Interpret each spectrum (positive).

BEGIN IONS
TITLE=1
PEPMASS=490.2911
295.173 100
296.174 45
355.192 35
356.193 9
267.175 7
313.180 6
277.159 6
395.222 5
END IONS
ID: Tentative formulas, best first: C24H45NO7P+ 0.17. Observed at 2.7 min.

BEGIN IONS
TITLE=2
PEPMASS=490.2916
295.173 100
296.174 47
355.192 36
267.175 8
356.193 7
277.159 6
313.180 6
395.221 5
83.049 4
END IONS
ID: Tentative formulas, best first: C24H45NO7P+ 0.19. Observed at 2.8 min.

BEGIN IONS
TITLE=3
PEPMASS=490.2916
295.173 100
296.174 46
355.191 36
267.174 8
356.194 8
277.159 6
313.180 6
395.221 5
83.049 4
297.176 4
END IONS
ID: Tentative formulas, best first: C24H45NO7P+ 0.20. Observed at 2.8 min.

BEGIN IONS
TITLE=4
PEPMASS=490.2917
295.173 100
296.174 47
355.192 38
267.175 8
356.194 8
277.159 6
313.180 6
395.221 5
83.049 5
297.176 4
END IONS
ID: Tentative formulas, best first: C24H45NO7P+ 0.20. Observed at 2.8 min.

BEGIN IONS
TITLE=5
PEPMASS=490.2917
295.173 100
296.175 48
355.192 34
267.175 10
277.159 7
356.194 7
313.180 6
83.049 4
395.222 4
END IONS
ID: Tentative formulas, best first: C24H45NO7P+ 0.20. Observed at 2.9 min.

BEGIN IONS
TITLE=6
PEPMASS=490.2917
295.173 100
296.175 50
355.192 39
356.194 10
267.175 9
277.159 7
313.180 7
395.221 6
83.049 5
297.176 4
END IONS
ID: Tentative formulas, best first: C24H45NO7P+ 0.19. Observed at 2.9 min.

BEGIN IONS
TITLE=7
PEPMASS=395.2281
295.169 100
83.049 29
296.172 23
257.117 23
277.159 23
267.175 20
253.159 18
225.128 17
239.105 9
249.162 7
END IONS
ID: Probably not a sample metabolite as such: calcium adduct ion, CaC17H39O7+. (p = 0.60). Observed at 2.9 min.

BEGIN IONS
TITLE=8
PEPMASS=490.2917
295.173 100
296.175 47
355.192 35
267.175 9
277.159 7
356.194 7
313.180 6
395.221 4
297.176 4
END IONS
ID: Tentative formulas, best first: C24H45NO7P+ 0.21. Observed at 2.9 min.

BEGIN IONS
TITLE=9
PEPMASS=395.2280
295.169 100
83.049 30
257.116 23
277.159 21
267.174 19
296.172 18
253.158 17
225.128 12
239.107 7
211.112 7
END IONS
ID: Probably not a sample metabolite as such: calcium adduct ion, CaC17H39O7+. (p = 0.60). Observed at 2.9 min.

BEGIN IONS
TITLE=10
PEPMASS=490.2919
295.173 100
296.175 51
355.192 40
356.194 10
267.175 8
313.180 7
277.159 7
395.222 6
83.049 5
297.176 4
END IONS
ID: Tentative formulas, best first: C24H45NO7P+ 0.30. Observed at 2.9 min.

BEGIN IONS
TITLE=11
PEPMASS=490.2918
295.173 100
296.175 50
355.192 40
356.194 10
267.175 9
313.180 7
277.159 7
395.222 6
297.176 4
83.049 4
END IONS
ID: Tentative formulas, best first: C24H45NO7P+ 0.19. Observed at 2.9 min.

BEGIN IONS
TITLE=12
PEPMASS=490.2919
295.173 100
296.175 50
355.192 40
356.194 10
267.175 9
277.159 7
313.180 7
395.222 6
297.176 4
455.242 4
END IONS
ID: Tentative formulas, best first: C24H45NO7P+ 0.19. Observed at 2.9 min.

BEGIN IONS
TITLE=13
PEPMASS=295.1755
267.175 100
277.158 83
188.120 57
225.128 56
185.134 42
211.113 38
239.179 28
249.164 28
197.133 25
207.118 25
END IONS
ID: Tentative formulas, best first: C17H27O2S+ 0.18. Observed at 3.0 min.

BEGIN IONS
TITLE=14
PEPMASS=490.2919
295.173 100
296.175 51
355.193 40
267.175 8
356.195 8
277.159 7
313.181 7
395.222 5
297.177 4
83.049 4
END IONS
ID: Tentative formulas, best first: C24H45NO7P+ 0.34. Observed at 3.0 min.

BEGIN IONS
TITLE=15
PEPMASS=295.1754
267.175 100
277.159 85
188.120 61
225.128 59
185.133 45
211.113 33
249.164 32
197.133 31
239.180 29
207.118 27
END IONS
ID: Tentative formulas, best first: C17H27O2S+ 0.18. Observed at 3.0 min.

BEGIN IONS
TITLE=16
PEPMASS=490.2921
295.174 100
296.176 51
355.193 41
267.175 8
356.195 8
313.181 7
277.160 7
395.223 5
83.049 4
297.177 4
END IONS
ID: Tentative formulas, best first: C31H40NO4+ 0.11. Observed at 3.0 min.

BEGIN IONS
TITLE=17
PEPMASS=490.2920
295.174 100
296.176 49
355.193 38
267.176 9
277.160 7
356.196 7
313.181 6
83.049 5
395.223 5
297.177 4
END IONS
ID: Tentative formulas, best first: C31H40NO4+ 0.09. Observed at 3.0 min.

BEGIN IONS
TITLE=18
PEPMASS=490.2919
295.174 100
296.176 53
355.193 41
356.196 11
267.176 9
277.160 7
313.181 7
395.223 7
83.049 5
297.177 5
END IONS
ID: Tentative formulas, best first: C31H40NO4+ 0.10. Observed at 3.0 min.

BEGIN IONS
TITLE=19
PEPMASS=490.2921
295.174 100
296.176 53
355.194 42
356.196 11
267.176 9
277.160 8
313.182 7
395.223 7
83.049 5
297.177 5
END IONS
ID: Tentative formulas, best first: C31H40NO4+ 0.09. Observed at 3.0 min.

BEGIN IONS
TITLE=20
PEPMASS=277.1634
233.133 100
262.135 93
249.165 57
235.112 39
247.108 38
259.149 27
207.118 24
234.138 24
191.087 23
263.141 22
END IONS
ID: Tentative formulas, best first: C17H25OS+ 0.16. Observed at 3.0 min.

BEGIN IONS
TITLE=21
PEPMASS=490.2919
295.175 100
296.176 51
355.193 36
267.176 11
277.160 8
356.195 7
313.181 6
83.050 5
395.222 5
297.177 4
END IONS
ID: Tentative formulas, best first: C31H40NO4+ 0.09. Observed at 3.1 min.

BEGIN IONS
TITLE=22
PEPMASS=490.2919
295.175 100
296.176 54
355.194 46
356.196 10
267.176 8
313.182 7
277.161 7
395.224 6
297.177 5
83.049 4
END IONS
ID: Tentative formulas, best first: C24H45NO7P+ 0.27. Observed at 3.1 min.

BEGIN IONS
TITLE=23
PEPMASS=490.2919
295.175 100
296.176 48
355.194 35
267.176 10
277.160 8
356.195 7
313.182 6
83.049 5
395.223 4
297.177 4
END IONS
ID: Tentative formulas, best first: C31H40NO4+ 0.09. Observed at 3.1 min.

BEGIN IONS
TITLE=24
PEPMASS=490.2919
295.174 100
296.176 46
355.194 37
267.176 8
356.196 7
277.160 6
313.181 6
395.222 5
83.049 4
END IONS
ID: Tentative formulas, best first: C31H40NO4+ 0.10. Observed at 3.1 min.

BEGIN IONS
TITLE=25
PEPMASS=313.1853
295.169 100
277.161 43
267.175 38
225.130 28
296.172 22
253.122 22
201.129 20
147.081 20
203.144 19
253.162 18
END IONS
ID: Tentative formulas, best first: C17H29O3S+ 0.20. Losses from the precursor: C2H4O2 to 253.162. Observed at 3.1 min.

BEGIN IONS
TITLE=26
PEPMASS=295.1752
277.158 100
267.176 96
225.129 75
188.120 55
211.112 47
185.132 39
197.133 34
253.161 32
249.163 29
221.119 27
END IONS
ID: Tentative formulas, best first: C17H27O2S+ 0.18. Observed at 3.3 min.

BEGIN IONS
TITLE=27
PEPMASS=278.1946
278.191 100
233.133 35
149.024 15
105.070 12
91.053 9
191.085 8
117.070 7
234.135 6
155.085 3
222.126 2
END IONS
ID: Tentative formulas, best first: C17H28NS+ 0.32. Observed at 3.3 min.

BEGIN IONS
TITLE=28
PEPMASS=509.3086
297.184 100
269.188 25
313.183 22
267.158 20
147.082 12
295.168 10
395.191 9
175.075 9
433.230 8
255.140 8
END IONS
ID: The ion is C28H45O8+. A better scan would help confirm this. Some main peaks are unassigned, so the spectrum may be mixed. Observed at 3.4 min.

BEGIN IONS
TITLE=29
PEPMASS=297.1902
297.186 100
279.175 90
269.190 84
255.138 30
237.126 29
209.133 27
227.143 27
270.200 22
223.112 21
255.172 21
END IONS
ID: Tentative formulas, best first: C17H29O2S+ 0.10. Observed at 3.5 min.

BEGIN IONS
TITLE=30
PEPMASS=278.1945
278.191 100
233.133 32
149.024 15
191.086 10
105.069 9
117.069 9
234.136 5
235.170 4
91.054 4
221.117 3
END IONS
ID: Tentative formulas, best first: C17H28NS+ 0.28. Observed at 3.5 min.

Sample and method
Source given for the study: eudicotyledons
Acquired on: Maxis II q-TOF
Preparation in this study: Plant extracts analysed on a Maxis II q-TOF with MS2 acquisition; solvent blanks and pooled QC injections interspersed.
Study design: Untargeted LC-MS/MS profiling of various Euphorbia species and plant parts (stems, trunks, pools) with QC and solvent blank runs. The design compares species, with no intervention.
Material: stem
Data set: Various plant parts
Tags: Euphorbia, LC-MS
